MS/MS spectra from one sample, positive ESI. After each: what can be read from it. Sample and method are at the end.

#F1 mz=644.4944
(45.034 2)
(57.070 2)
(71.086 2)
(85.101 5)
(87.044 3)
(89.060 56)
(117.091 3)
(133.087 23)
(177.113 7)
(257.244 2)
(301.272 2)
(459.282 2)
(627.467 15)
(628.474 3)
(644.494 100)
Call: [M+NH4]+ of C32H66O11; a weak lead is CCCCCCCCCCCCOCCOCCOCCOCCOCCOCCOCCOCCOCCOCCO or something close to it. Class: Organooxygen compounds. It comes off at 626 s.
Assigned peaks: 45.034 = C2H5O+; 71.086 = C5H11+; 85.101 = C6H13+; 87.044 = C4H7O2+; 89.060 = C4H9O2+; 117.091 = C6H13O2+; 133.087 = C6H13O3+; 177.113 = C8H17O4+; 627.467 = C32H67O11+ loss of NH3; 644.494 = C32H70NO11+ (precursor)
Candidates for C32H66O11 [M+NH4]+, with the chance of each: CCCCCCCCCCCCOCCOCCOCCOCCOCCOCCOCCOCCOCCOCCO (51%); other (49%)

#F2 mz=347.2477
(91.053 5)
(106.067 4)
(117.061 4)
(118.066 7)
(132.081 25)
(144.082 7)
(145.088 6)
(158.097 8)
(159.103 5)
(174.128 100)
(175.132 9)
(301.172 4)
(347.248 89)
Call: The ion at 174.128 would be the monomer if this is a proton-bound dimer. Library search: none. Candidate ion formulas, none certain: C24H31N2+ (score 0.71, explains 52%); C16H35N4O2S+ (score 0.29, explains 64%). If C24H31N2+: fragment formulas: 174.128 C12H16N+, 158.097 C11H12N+, 144.082 C10H10N+, 132.081 C9H10N+, 118.066 C8H8N+. It comes off at 626 s.

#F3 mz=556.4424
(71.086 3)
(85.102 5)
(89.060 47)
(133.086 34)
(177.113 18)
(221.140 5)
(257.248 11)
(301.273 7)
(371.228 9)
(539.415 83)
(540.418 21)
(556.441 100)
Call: [M+NH4]+ of C28H58O9; a weak lead is Octaethylene glycol monododecyl ether, CCCCCCCCCCCCOCCOCCOCCOCCOCCOCCOCCOCCO or something close to it. Class: Organooxygen compounds. It comes off at 627 s.
Assigned peaks: 85.102 = C6H13+; 89.060 = C4H9O2+; 133.086 = C6H13O3+; 177.113 = C8H17O4+; 257.248 = C16H33O2+; 301.273 = C18H37O3+; 371.228 = C16H35O9+ loss of C12H27N; 539.415 = C28H59O9+ loss of NH3; 556.441 = C28H62NO9+ (precursor)
Candidates for C28H58O9 [M+NH4]+, with the chance of each: Octaethylene glycol monododecyl ether, CCCCCCCCCCCCOCCOCCOCCOCCOCCOCCOCCOCCO (64%); other (36%)

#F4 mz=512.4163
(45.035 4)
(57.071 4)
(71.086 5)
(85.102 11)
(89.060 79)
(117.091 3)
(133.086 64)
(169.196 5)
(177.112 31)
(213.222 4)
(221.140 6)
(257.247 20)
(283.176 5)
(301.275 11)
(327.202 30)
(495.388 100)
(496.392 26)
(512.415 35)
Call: [M+NH4]+ of C26H54O8; a weak lead is Dodecylheptaglycol, CCCCCCCCCCCCOCCOCCOCCOCCOCCOCCOCCO or something close to it. Class: Organooxygen compounds. It comes off at 627 s.
Assigned peaks: 71.086 = C5H11+; 85.102 = C6H13+; 89.060 = C4H9O2+; 133.086 = C6H13O3+; 169.196 = C12H25+; 177.112 = C8H17O4+; 213.222 = C14H29O+; 257.247 = C16H33O2+; 283.176 = C12H27O7+; 327.202 = C14H31O8+ loss of C12H27N; 495.388 = C26H55O8+ loss of NH3; 512.415 = C26H58NO8+ (precursor)
Candidates for C26H54O8 [M+NH4]+, with the chance of each: Dodecylheptaglycol, CCCCCCCCCCCCOCCOCCOCCOCCOCCOCCOCCO (69%); other (31%)

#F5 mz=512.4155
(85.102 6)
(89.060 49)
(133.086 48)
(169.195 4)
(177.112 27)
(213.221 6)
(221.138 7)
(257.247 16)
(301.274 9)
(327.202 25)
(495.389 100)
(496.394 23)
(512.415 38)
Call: [M+NH4]+ of C26H54O8; a weak lead is Dodecylheptaglycol, CCCCCCCCCCCCOCCOCCOCCOCCOCCOCCOCCO or something close to it. Class: Organooxygen compounds. It comes off at 628 s.
Assigned peaks: 85.102 = C6H13+; 89.060 = C4H9O2+; 133.086 = C6H13O3+; 177.112 = C8H17O4+; 213.221 = C14H29O+; 221.138 = C10H21O5+; 257.247 = C16H33O2+; 327.202 = C14H31O8+ loss of C12H27N; 495.389 = C26H55O8+ loss of NH3; 512.415 = C26H58NO8+ (precursor)
Candidates for C26H54O8 [M+NH4]+, with the chance of each: Dodecylheptaglycol, CCCCCCCCCCCCOCCOCCOCCOCCOCCOCCOCCO (69%); other (31%)

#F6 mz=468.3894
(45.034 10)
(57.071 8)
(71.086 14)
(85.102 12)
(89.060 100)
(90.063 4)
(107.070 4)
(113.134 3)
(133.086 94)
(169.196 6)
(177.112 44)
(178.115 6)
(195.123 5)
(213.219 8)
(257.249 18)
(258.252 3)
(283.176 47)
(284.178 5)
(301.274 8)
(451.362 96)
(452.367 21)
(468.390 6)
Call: [M+NH4]+ of C24H50O7; a weak lead is Hexaethylene glycol monododecyl ether, CCCCCCCCCCCCOCCOCCOCCOCCOCCOCCO or something close to it. Class: Organooxygen compounds. It comes off at 628 s.
Assigned peaks: 45.034 = C2H5O+; 57.071 = C4H9+; 71.086 = C5H11+; 85.102 = C6H13+; 107.070 = C4H11O3+; 169.196 = C12H25+; 195.123 = C8H19O5+; 283.176 = C12H27O7+ loss of C12H27N; 451.362 = C24H51O7+ loss of NH3; 468.390 = C24H54NO7+ (precursor)
Candidates for C24H50O7 [M+NH4]+, with the chance of each: Hexaethylene glycol monododecyl ether, CCCCCCCCCCCCOCCOCCOCCOCCOCCOCCO (69%); other (31%)

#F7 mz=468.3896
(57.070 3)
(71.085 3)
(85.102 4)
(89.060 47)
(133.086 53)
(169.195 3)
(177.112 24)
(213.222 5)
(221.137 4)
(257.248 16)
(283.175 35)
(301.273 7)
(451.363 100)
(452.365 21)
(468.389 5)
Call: Likely Hexaethylene glycol monododecyl ether, CCCCCCCCCCCCOCCOCCOCCOCCOCCOCCO or a close isomer (C24H50O7, [M+NH4]+). Class: Organooxygen compounds. It comes off at 628 s.
Assigned peaks: 85.102 = C6H13+; 213.222 = C14H29O+; 257.248 = C16H33O2+; 283.175 = C12H27O7+ loss of C12H27N; 451.363 = C24H51O7+ loss of NH3; 468.389 = C24H54NO7+ (precursor)
Candidates for C24H50O7 [M+NH4]+, with the chance of each: Hexaethylene glycol monododecyl ether, CCCCCCCCCCCCOCCOCCOCCOCCOCCOCCO (70%); other (30%)

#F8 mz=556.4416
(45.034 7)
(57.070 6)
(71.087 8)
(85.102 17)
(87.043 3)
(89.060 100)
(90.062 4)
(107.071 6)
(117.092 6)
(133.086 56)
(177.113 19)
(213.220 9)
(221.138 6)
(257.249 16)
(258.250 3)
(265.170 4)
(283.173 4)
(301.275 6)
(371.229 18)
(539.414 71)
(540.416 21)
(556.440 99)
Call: [M+NH4]+ of C28H58O9; a weak lead is Octaethylene glycol monododecyl ether, CCCCCCCCCCCCOCCOCCOCCOCCOCCOCCOCCOCCO or something close to it. Class: Organooxygen compounds. It comes off at 629 s.
Assigned peaks: 45.034 = C2H5O+; 57.070 = C4H9+; 85.102 = C6H13+; 89.060 = C4H9O2+; 107.071 = C4H11O3+; 117.092 = C6H13O2+; 133.086 = C6H13O3+; 177.113 = C8H17O4+; 221.138 = C10H21O5+; 257.249 = C16H33O2+; 301.275 = C18H37O3+; 371.229 = C16H35O9+ loss of C12H27N; 539.414 = C28H59O9+ loss of NH3; 556.440 = C28H62NO9+ (precursor)
Candidates for C28H58O9 [M+NH4]+, with the chance of each: Octaethylene glycol monododecyl ether, CCCCCCCCCCCCOCCOCCOCCOCCOCCOCCOCCOCCO (56%); other (44%)

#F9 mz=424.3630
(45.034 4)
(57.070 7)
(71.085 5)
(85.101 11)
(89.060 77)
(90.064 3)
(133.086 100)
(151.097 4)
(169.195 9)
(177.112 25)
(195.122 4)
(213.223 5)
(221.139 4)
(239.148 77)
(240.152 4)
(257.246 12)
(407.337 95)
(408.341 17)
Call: Likely Laureth-5, CCCCCCCCCCCCOCCOCCOCCOCCOCCO or a close isomer (C22H46O6, [M+NH4]+). It comes off at 629 s.
Assigned peaks: 45.034 = C2H5O+; 57.070 = C4H9+; 71.085 = C5H11+; 85.101 = C6H13+; 169.195 = C12H25+; 239.148 = C10H23O6+ loss of C12H27N; 407.337 = C22H47O6+ loss of NH3
Candidates for C22H46O6 [M+NH4]+, with the chance of each: Laureth-5, CCCCCCCCCCCCOCCOCCOCCOCCOCCO (80%); other (20%)

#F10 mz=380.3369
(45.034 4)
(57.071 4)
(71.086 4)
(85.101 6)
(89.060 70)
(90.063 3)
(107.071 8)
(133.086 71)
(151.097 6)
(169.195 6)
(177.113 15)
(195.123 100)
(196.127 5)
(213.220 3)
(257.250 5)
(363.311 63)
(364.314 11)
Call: Likely 3,6,9,12-Tetraoxatetracosan-1-ol, CCCCCCCCCCCCOCCOCCOCCOCCO or a close isomer (C20H42O5, [M+NH4]+). Class: Organooxygen compounds. It comes off at 629 s.
Assigned peaks: 45.034 = C2H5O+; 85.101 = C6H13+; 107.071 = C4H11O3+; 151.097 = C6H15O4+; 169.195 = C12H25+; 195.123 = C8H19O5+ loss of C12H27N; 363.311 = C20H43O5+ loss of NH3
Candidates for C20H42O5 [M+NH4]+, with the chance of each: 3,6,9,12-Tetraoxatetracosan-1-ol, CCCCCCCCCCCCOCCOCCOCCOCCO (82%); 2-[2-[2-[2-(3-methylundecoxy)ethoxy]ethoxy]ethoxy]ethanol, CCCCCCCCC(C)CCOCCOCCOCCOCCO (6%); other (12%)

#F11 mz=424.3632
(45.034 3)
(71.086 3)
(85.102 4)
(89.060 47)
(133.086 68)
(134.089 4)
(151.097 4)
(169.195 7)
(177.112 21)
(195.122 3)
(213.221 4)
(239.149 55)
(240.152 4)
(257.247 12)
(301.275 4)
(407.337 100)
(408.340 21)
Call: Likely Laureth-5, CCCCCCCCCCCCOCCOCCOCCOCCOCCO or a close isomer (C22H46O6, [M+NH4]+). Class: Organooxygen compounds. It comes off at 630 s.
Assigned peaks: 85.102 = C6H13+; 169.195 = C12H25+; 213.221 = C14H29O+; 239.149 = C10H23O6+ loss of C12H27N; 407.337 = C22H47O6+ loss of NH3
Candidates for C22H46O6 [M+NH4]+, with the chance of each: Laureth-5, CCCCCCCCCCCCOCCOCCOCCOCCOCCO (80%); CCCCCCCCC(C)CCOCCOCCOCCOCCOCCO (3%); other (17%)

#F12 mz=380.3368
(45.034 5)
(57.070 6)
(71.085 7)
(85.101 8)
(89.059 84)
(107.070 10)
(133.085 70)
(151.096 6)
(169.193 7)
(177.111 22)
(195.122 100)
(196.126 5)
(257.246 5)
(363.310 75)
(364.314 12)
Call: Likely 3,6,9,12-Tetraoxatetracosan-1-ol, CCCCCCCCCCCCOCCOCCOCCOCCO or a close isomer (C20H42O5, [M+NH4]+). Class: Organooxygen compounds. It comes off at 631 s.
Assigned peaks: 45.034 = C2H5O+; 57.070 = C4H9+; 71.085 = C5H11+; 85.101 = C6H13+; 107.070 = C4H11O3+; 151.096 = C6H15O4+; 195.122 = C8H19O5+ loss of C12H27N; 363.310 = C20H43O5+ loss of NH3
Candidates for C20H42O5 [M+NH4]+, with the chance of each: 3,6,9,12-Tetraoxatetracosan-1-ol, CCCCCCCCCCCCOCCOCCOCCOCCO (82%); 2-[2-[2-[2-(3-methylundecoxy)ethoxy]ethoxy]ethoxy]ethanol, CCCCCCCCC(C)CCOCCOCCOCCOCCO (6%); other (12%)

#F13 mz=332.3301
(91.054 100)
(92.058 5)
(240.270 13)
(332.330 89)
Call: [M]+ of C23H42N; a weak lead is Benzyl-dimethyl-tetradecylammonium, CCCCCCCCCCCCCC[N+](C)(C)Cc1ccccc1 or something close to it. Class: Benzene and substituted derivatives. It comes off at 633 s.
Assigned peaks: 91.054 = C7H7+; 240.270 = C16H34N+ loss of C7H8; 332.330 = C23H42N+ (precursor)
Candidates, with the chance of each: Benzyl-dimethyl-tetradecylammonium, CCCCCCCCCCCCCC[N+](C)(C)Cc1ccccc1 as [M]+ (58%); Piptamine(antibiotic), CCCCCCCCCCCCCCCN(C)Cc1ccccc1 as [M+H]+ (5%); 17-phenylheptadecan-1-amine, NCCCCCCCCCCCCCCCCCc1ccccc1 as [M+H]+ (5%); other (32%)

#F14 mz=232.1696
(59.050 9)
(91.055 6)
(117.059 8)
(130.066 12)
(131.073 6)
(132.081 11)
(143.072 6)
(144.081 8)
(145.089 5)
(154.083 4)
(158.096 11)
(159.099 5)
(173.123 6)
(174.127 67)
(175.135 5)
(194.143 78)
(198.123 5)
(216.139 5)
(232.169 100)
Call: Ion formula probably C15H22NO+. This spectrum alone may not be enough to confirm it. It comes off at 637 s.
Assigned peaks: 59.050 = C3H7O+ loss of C12H15N; 130.066 = C9H8N+ loss of C6H14O; 132.081 = C9H10N+ loss of C6H12O; 144.081 = C10H10N+ loss of C5H12O; 158.096 = C11H12N+ loss of C4H10O; 174.127 = C12H16N+ loss of C3H6O; 216.139 = C14H18NO+ loss of CH4; 232.169 = C15H22NO+ (precursor)

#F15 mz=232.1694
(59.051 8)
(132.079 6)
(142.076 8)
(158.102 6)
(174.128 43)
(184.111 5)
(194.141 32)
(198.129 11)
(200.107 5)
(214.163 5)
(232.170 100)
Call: Ion formula probably C15H22NO+. This spectrum alone may not be enough to confirm it. It comes off at 637 s.

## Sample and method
Mass spectrometer: ESI-qQTOF Impact II
Extract: ethyl acetate crude extract
Medium: TSB
Run type: medium control
Method: positive mode UPLC-MS/MS
Data set: Streptomyces sp. BRA-346 CultureMediaVariation
Accession: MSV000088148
